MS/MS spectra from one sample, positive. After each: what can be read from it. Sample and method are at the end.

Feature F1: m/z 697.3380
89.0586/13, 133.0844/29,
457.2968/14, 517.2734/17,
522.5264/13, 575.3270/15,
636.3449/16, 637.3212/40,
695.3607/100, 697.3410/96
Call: Ion formula probably C33H54NaO14+. This scan alone may not settle the call. Eluted at 5.9 min.

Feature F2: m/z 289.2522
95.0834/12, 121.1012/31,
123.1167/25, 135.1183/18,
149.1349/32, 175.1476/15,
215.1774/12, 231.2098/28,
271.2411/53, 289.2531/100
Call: Ion formula C20H33O+; adduct and structure open. Eluted at 6.0 min.

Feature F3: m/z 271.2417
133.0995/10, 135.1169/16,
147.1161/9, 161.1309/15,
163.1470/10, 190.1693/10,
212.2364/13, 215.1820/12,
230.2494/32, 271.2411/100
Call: Ion formula C20H31+; adduct and structure open. Eluted at 6.0 min.

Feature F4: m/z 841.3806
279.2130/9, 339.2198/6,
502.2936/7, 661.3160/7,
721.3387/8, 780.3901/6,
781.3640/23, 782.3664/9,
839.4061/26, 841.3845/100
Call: Ion formula probably C39H62NaO18+. This ion alone may not settle the call. Eluted at 6.0 min.

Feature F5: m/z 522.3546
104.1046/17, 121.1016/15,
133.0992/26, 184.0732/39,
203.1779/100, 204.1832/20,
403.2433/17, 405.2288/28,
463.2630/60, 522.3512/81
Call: Ion formula probably C26H53NO7P+. Eluted at 6.0 min.

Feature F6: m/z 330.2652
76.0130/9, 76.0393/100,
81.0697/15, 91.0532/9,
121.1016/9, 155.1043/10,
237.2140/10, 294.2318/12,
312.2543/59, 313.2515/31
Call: Likely formula C18H35NO4 ([M+H]+, ion C18H36NO4+). Estimated probability 0.82. Eluted at 6.0 min.
Structure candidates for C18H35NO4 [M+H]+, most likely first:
3-hydroxyhexadecanoyl glycine, CCCCCCCCCCCCCC(O)CC(=O)NCC(=O)O 0.16
not listed 0.84
Assigned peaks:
312.2543 = C18H34NO3+ (loss of H2O)
121.1016 = C9H13+
91.0532 = C7H7+
81.0697 = C6H9+
76.0393 = C2H6NO2+

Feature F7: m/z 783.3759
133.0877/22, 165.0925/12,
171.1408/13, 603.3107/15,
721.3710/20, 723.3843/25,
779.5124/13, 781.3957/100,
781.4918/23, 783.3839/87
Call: Mass differences fit C6H12O6 to 603.3107. Eluted at 6.0 min.

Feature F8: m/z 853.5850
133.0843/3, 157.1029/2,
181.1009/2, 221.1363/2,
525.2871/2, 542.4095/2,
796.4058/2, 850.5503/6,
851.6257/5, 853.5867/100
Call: Ion formula probably C42H86NaO15+. This ion alone may not settle the call. Eluted at 6.0 min.

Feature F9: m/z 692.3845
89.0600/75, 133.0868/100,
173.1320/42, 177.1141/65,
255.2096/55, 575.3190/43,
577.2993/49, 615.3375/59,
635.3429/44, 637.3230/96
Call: Ion formula probably C33H58NO14+. This scan alone may not settle the call. Estimated probability 0.79. Eluted at 6.0 min.
Assigned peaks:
615.3375 = C31H51O12+ (loss of C2H7NO2)
577.2993 = C31H45O10+ (loss of C2H13NO4)
575.3190 = C32H47O9+ (loss of CH11NO5)
255.2096 = C19H27+
177.1141 = C11H15NO+•
173.1320 = C13H17+
89.0600 = C4H9O2+

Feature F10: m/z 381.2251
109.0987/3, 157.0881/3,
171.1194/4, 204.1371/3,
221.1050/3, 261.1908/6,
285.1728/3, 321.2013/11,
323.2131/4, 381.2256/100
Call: Ion formula probably C19H34NaO6+. This scan alone may not settle the call. Eluted at 6.1 min.

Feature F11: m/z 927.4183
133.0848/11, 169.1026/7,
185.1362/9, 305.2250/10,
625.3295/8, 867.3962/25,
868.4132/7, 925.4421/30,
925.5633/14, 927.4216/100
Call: Ion formula probably C43H68NaO20+. This scan alone may not settle the call. Estimated probability 0.76. Eluted at 6.1 min.
Assigned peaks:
927.4216 = C43H68NaO20+ (precursor)
867.3962 = C41H64NaO18+ (loss of C2H4O2)
625.3295 = C25H53O17+

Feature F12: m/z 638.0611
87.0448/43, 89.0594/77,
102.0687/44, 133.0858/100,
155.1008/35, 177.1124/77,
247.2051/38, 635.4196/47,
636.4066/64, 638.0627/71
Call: Low-mass fragments fit 89.0594 C4H9O2+, 87.0448 C4H7O2+. Often a marker: 89.0594 (polyethylene glycol unit); isomers are possible. Eluted at 6.1 min.

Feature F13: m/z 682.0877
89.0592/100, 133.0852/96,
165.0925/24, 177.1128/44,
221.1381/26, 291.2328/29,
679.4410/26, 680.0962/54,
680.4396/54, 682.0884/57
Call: Low-mass fragments fit 89.0592 C4H9O2+. Often a marker: 89.0592 (polyethylene glycol unit); isomers are possible. Eluted at 6.1 min.

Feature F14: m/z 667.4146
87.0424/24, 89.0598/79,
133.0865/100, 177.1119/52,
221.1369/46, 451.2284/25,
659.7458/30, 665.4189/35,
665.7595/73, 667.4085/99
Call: Low-mass fragments fit 89.0598 C4H9O2+. Often a marker: 89.0598 (polyethylene glycol unit); isomers are possible. Eluted at 6.1 min.

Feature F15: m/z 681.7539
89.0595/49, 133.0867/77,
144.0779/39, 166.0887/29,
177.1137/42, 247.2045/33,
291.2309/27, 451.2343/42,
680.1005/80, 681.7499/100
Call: Low-mass fragments fit 89.0595 C4H9O2+. Often a marker: 89.0595 (polyethylene glycol unit); isomers are possible. Eluted at 6.1 min.

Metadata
Source: Homo sapiens
Acquired on: maXis impact HD
Study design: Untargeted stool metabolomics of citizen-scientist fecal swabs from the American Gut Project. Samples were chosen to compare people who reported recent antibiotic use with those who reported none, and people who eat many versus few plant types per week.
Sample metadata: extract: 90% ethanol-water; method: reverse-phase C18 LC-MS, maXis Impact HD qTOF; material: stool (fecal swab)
Dataset: American Gut Phase 1 - Metabolomics
Tags: human, stool, fecal, metabolome
